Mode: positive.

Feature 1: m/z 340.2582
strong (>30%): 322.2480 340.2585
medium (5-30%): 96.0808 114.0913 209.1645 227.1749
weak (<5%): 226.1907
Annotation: Likely O=C1CCCCCNC(=O)CCCCCNC(=O)CCCCCN1 (C18H33N3O3, [M+H]+). (p = 0.75). Eluted at 712 s.
Peak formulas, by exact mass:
96.0808: C6H10N+
114.0913: C6H12NO+
209.1645: C12H21N2O+
227.1749: C12H23N2O2+
322.2480: C18H32N3O2+ (loss of H2O)
340.2585: precursor
Structure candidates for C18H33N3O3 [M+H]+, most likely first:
0.75 O=C1CCCCCNC(=O)CCCCCNC(=O)CCCCCN1
0.25 not listed

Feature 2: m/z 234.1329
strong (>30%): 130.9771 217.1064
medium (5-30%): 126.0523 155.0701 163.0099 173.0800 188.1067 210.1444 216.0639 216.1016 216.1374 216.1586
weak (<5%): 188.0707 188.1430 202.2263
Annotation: Tentative composition C10H20NO5+. Another ion of the same compound would help confirm this. Eluted at 713 s.

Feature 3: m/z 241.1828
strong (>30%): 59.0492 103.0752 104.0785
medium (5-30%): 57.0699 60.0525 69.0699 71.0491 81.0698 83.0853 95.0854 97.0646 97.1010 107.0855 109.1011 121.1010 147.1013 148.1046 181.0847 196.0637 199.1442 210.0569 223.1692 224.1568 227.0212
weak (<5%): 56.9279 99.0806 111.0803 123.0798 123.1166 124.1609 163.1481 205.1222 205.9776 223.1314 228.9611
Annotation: C10H22O5, seen as [M+NH4]+; assigned to Tetraglyme, COCCOCCOCCOCCOC. What was isolated is the M+1 isotope of that ion. (p = 0.92). Eluted at 714 s.

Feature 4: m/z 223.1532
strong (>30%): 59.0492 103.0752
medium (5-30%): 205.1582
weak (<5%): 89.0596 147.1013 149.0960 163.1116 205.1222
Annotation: [M+H]+ of C10H22O5; best candidate, uncertain: Tetraglyme, COCCOCCOCCOCCOC. Likely class: Organooxygen compounds. (p = 0.64). Eluted at 714 s.
Peak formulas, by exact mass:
59.0492: C3H7O+
103.0752: C5H11O2+
Structure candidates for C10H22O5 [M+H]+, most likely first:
0.64 Tetraglyme, COCCOCCOCCOCCOC
0.36 not listed

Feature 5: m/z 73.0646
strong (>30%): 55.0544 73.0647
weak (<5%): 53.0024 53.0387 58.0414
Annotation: Likely formula C4H8O ([M+H]+, ion C4H9O+). (p = 0.95). Eluted at 715 s.
Peak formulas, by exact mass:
55.0544: C4H7+ (loss of H2O)
73.0647: precursor
Structure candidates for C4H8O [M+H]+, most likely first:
0.47 Butanone, CCC(C)=O
0.11 2-methylpropanal, CC(C)C=O
0.42 not listed

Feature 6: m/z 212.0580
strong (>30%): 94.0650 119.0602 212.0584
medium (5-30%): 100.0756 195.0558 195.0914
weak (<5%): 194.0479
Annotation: Fragments with one fitting formula: 119.0602 C7H7N2+, 100.0756 C5H10NO+, 94.0650 C6H8N+. Eluted at 716 s.

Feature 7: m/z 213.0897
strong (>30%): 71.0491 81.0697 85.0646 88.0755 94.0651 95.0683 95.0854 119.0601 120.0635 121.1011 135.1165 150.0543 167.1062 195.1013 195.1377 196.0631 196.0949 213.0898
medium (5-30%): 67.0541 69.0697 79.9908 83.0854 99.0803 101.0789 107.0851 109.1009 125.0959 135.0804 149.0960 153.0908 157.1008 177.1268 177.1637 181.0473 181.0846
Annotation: Losses from the precursor: NH3 to 196.0631. Fragments with one fitting formula: 157.1008 C12H13+, 149.0960 C10H13O+, 135.1165 C10H15+, 135.0804 C9H11O+, 125.0959 C8H13O+, 121.1011 C9H13+, 119.0601 C7H7N2+, 109.1009 C8H13+, 107.0851 C8H11+, 99.0803 C6H11O+, 95.0854 C7H11+, 94.0651 C6H8N+, 88.0755 C4H10NO+, 85.0646 C5H9O+, 83.0854 C6H11+, 81.0697 C6H9+, 71.0491 C4H7O+, 69.0697 C5H9+, 67.0541 C5H7+. Eluted at 717 s.

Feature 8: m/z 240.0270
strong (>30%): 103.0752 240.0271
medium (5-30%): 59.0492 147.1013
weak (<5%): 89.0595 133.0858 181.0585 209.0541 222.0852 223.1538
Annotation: Fragments with one fitting formula: 103.0752 C5H11O2+, 59.0492 C3H7O+. Eluted at 717 s.

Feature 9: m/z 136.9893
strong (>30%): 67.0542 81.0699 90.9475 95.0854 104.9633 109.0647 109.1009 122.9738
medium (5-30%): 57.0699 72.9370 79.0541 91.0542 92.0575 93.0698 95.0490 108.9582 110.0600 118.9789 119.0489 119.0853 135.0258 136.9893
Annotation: Likely iron adduct ion: FeC2H9O3+. (p = 0.97). Eluted at 717 s.

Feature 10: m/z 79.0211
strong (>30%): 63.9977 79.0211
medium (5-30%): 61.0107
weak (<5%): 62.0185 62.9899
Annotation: C2H6OS, seen as [M+H]+; assigned to Dimethyl sulfoxide, C[S+](C)[O-]. (p = 0.90). Eluted at 718 s.
Peak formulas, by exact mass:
61.0107: C2H5S+ (loss of H2O)
79.0211: precursor
Structure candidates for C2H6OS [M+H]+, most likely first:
0.90 Dimethyl sulfoxide, C[S+](C)[O-]
0.10 not listed

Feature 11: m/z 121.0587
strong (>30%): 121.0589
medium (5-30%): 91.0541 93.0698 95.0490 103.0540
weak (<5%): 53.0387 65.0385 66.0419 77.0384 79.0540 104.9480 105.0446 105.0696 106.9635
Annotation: No annotation. Eluted at 718 s.

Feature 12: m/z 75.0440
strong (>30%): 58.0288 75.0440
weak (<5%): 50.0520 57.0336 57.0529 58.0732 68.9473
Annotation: Likely formula C3H6O2 ([M+H]+, ion C3H7O2+). Eluted at 718 s.

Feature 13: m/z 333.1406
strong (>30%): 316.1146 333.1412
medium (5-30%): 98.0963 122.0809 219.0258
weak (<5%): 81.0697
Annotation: [M+H]+ of C15H19F3N2O3; best candidate, uncertain: Flecainide meta-O-dealkylated, O=C(NCC1CCCCN1)c1cc(O)ccc1OCC(F)(F)F. Likely class: Benzene and substituted derivatives. (p = 0.69). Eluted at 719 s.
Peak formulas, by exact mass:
98.0963: C6H12N+
122.0809: C4H12NO3+
219.0258: C9H6F3O3+
316.1146: C15H17F3NO3+ (loss of NH3)
333.1412: precursor
Structure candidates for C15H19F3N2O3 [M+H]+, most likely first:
0.69 Flecainide meta-O-dealkylated, O=C(NCC1CCCCN1)c1cc(O)ccc1OCC(F)(F)F
0.31 not listed

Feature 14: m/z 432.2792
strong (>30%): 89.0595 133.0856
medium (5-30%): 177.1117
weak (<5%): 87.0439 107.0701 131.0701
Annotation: [M+NH4]+ of C18H38O10; best candidate, uncertain: Nonaethylene glycol, OCCOCCOCCOCCOCCOCCOCCOCCOCCO. Likely class: Organooxygen compounds. (p = 0.68). Eluted at 719 s.
Peak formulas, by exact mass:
87.0439: C4H7O2+
89.0595: C4H9O2+
133.0856: C6H13O3+
177.1117: C8H17O4+
Structure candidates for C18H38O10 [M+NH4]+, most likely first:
0.68 Nonaethylene glycol, OCCOCCOCCOCCOCCOCCOCCOCCOCCO
0.32 not listed

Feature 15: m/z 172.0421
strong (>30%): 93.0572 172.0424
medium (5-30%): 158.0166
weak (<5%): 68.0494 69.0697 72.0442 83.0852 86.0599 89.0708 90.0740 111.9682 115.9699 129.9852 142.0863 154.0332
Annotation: Likely formula C7H9NO2S ([M+H]+, ion C7H10NO2S+). (p = 0.82). Eluted at 719 s.
Peak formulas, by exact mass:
68.0494: C4H6N+
93.0572: C6H7N+•
172.0424: precursor

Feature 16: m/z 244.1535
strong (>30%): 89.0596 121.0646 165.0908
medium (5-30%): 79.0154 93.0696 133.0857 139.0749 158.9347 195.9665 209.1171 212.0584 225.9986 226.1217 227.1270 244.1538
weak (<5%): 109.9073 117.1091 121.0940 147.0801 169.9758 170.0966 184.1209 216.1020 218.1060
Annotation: [M+NH4]+ of C12H18O4; best candidate, uncertain: 2-[2-(2-phenoxyethoxy)ethoxy]ethanol, OCCOCCOCCOc1ccccc1. (p = 0.62). Eluted at 720 s.
Peak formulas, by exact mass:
89.0596: C4H9O2+
93.0696: C7H9+
121.0646: C8H9O+
133.0857: C6H13O3+
139.0749: C8H11O2+
147.0801: C10H11O+ (loss of C2H11NO3)
165.0908: C10H13O2+ (loss of C2H9NO2)
209.1171: C12H17O3+ (loss of H2O + NH3)
227.1270: C12H19O4+ (loss of NH3)
244.1538: precursor
Structure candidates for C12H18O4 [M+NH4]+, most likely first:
0.62 2-[2-(2-phenoxyethoxy)ethoxy]ethanol, OCCOCCOCCOc1ccccc1
0.38 not listed

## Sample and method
Acquired on: Q Exactive HF
This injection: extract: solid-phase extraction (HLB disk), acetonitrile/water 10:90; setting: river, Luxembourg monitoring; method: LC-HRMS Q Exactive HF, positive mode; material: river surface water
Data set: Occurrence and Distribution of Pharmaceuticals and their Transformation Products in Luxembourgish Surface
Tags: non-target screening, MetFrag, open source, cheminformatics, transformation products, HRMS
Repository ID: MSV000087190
